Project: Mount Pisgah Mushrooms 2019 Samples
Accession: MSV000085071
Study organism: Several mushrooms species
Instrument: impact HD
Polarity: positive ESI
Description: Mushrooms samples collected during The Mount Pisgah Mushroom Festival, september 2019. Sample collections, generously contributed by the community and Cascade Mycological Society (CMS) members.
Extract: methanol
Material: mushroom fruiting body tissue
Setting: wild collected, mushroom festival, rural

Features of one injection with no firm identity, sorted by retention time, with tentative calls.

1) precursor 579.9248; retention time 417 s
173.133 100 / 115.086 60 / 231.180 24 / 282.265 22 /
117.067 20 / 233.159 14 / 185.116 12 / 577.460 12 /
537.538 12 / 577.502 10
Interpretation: Low-mass fragments fit 173.133 C13H17+, 115.086 C5H11N2O+.

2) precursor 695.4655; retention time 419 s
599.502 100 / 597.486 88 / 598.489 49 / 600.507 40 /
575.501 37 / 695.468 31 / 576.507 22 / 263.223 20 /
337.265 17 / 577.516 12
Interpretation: Neutral losses: H3PO4 to 597.486. Probably PA 34:2, C37H69O8P, as [M+Na]+. This scan alone may not settle the call. Estimated probability 0.80.

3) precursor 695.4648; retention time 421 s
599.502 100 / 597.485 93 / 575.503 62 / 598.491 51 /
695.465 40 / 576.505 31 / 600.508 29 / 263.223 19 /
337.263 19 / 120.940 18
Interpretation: Neutral losses: H3PO4 to 597.485. Probably PA 34:2, C37H69O8P, as [M+Na]+. This scan alone may not settle the call. Estimated probability 0.85.

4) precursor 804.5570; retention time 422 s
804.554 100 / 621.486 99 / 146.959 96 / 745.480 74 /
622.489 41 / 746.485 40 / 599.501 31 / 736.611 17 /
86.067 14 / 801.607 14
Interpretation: Neutral losses: C3H9N to 745.480. A weak lead: PC 36:4, C44H80NO8P, [M+Na]+. This scan alone may not settle the call. Estimated probability 0.59.

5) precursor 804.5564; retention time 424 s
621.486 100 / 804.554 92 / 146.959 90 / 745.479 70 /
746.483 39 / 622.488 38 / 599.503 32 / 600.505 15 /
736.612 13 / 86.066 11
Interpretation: Neutral losses: C3H9N to 745.479. A weak lead: PC 36:4, C44H80NO8P, [M+Na]+. This scan alone may not settle the call. Estimated probability 0.53.

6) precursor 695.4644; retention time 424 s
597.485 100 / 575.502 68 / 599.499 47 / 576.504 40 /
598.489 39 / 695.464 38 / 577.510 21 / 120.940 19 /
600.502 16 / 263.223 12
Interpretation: Neutral losses: H3PO4 to 597.485. Probably PA 34:2, C37H69O8P, as [M+Na]+. This scan alone may not settle the call. Estimated probability 0.85.

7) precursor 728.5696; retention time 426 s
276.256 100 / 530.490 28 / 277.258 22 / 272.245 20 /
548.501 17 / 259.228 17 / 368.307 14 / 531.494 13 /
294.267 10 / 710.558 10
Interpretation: Ion formula probably C41H78NO9+. This scan alone may not settle the call.

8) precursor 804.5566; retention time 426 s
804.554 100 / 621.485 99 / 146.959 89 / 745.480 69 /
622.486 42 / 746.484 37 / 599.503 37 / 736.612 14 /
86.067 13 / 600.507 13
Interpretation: Neutral losses: C3H9N to 745.480. A weak lead: PC 36:4, C44H80NO8P, [M+Na]+. This scan alone may not settle the call. Estimated probability 0.57.

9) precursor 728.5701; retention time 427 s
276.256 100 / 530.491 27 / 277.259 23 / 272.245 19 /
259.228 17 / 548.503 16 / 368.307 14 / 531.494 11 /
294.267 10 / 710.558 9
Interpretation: Neutral losses: C6H12O6 to 548.503. Ion formula probably C41H78NO9+. This scan alone may not settle the call.

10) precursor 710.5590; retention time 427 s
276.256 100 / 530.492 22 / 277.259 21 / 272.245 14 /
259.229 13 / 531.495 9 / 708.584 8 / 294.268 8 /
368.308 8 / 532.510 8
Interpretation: Neutral losses: C6H12O6 to 530.492. Ion formula probably C41H76NO8+. This scan alone may not settle the call.

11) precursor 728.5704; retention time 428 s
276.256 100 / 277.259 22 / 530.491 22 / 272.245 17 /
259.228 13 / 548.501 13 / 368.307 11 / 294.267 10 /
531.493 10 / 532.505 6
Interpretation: Ion formula probably C41H78NO9+. This scan alone may not settle the call.

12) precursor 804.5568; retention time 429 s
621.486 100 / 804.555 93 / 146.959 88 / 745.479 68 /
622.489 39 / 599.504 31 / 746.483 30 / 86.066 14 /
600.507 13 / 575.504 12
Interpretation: Neutral losses: C3H9N to 745.479. A weak lead: PC 36:4, C44H80NO8P, [M+Na]+. This scan alone may not settle the call. Estimated probability 0.56.

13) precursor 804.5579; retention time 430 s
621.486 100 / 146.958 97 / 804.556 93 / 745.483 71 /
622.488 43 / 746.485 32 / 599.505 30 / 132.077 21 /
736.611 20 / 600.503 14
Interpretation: Neutral losses: C3H9N to 745.483. A weak lead: PC 36:4, C44H80NO8P, [M+Na]+. This scan alone may not settle the call. Estimated probability 0.52.

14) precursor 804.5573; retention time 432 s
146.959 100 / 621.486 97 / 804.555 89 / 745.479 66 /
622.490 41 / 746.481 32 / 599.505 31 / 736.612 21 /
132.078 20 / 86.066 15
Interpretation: Neutral losses: C3H9N to 745.479. Ion formula probably C44H80NNaO8P+. This scan alone may not settle the call. Estimated probability 0.54.

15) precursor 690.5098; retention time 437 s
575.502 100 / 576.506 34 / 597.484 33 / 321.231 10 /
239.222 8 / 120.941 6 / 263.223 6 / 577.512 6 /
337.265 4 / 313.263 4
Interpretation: Ion formula probably C37H73NO8P+. Class: Glycerophospholipids. Estimated probability 0.73.

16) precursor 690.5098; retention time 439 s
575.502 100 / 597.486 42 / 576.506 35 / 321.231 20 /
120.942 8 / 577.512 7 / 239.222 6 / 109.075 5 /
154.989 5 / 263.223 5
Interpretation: Ion formula probably C37H73NO8P+. Estimated probability 0.73.

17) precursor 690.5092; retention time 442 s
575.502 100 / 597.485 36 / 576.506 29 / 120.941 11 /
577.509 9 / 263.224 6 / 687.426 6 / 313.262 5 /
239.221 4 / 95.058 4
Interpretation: Ion formula probably C37H73NO8P+. Estimated probability 0.73.

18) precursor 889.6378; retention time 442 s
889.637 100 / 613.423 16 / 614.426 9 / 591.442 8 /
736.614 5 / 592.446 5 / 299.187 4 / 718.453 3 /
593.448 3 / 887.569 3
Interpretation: Unknown.

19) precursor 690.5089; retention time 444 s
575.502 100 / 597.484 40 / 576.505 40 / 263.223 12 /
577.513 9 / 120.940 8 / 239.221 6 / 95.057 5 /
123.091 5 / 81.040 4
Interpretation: Ion formula probably C37H73NO8P+. Class: Glycerophospholipids. Estimated probability 0.73.

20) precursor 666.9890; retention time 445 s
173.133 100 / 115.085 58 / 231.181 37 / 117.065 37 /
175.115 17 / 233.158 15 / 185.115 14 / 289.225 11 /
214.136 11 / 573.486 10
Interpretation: Low-mass fragments fit 173.133 C13H17+, 117.065 C4H9N2O2+.

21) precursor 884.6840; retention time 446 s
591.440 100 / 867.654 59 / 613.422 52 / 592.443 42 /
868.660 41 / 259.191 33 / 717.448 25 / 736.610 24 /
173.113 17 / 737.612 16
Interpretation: Neutral losses: NH3 to 867.654.

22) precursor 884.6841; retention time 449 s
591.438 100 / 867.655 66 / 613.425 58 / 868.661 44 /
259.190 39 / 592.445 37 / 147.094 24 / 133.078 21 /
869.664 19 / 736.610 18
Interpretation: Neutral losses: NH3 to 867.655.

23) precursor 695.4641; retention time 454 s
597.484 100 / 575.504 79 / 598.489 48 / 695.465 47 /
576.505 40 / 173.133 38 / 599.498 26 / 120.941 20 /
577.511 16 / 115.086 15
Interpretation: Neutral losses: H3PO4 to 597.484. Main product ions: 597.484 C37H66NaO4+, 575.504 C35H68NaO4+, 173.133 C13H17+. Probably PA 34:2, C37H69O8P, as [M+Na]+. Estimated probability 0.88.

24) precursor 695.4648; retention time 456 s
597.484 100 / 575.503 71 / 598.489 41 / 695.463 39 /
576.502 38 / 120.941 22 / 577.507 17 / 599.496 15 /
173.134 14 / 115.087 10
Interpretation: Neutral losses: H3PO4 to 597.484. Probably PA 34:2, C37H69O8P, as [M+Na]+. Estimated probability 0.89.

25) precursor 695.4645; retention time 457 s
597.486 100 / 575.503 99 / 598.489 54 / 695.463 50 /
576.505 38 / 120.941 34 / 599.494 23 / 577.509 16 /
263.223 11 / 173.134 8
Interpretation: Neutral losses: H3PO4 to 597.486. Peaks explained: 597.486 C37H66NaO4+, 575.503 C35H68NaO4+, 263.223 C14H31O4+. Probably PA 34:2, C37H69O8P, as [M+Na]+. Estimated probability 0.90.

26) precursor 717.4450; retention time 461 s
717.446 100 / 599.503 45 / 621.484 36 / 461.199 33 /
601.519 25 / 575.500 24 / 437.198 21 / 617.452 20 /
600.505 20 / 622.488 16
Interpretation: Not annotated.

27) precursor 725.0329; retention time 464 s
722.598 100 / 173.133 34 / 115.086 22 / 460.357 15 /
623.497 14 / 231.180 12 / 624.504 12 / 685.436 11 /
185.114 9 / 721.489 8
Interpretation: Low-mass fragments fit 173.133 C13H17+, 115.086 C5H11N2O+.

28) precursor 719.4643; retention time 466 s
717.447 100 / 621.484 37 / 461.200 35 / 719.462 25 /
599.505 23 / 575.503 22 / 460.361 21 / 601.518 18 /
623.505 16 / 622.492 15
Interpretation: Neutral losses: H3PO4 to 621.484. Ion formula probably C39H69NaO8P+. This scan alone may not settle the call.

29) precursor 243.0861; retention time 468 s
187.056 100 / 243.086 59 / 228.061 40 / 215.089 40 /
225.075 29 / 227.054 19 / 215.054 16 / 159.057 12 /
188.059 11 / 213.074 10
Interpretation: Neutral losses: H2O to 225.075, C2H4 to 215.054.

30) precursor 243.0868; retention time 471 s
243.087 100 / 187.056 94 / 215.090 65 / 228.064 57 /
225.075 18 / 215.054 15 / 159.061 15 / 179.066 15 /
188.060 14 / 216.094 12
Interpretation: Neutral losses: H2O to 225.075, C2H4 to 215.054.
